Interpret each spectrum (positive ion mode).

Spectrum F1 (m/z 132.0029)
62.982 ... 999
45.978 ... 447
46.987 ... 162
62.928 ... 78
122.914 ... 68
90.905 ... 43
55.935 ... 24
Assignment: Reads as inorganic or metal-containing ion. Estimated probability 0.80. Elutes at 1.2 min.

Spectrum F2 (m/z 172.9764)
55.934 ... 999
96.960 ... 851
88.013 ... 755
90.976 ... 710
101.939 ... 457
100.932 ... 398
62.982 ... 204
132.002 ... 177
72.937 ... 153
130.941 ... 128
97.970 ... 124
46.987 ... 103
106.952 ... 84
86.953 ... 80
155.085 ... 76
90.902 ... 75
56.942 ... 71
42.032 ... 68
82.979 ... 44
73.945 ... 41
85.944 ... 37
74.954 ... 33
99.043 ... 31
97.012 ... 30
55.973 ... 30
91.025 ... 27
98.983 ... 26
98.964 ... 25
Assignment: Reads as inorganic or metal-containing ion. Estimated probability 0.80. Elutes at 1.2 min.

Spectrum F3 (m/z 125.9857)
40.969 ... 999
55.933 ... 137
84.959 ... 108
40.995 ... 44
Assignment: Reads as inorganic or metal-containing ion. Estimated probability 0.80. Elutes at 1.2 min.

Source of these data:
Organism: Thapsia garganica
Preparation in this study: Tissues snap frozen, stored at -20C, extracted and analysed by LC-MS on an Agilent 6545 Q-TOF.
Dataset: Thapsia Chemical Defense
Tags: Thapsia, Chemical defense, Thapsigargin, Nortrilobolide
MassIVE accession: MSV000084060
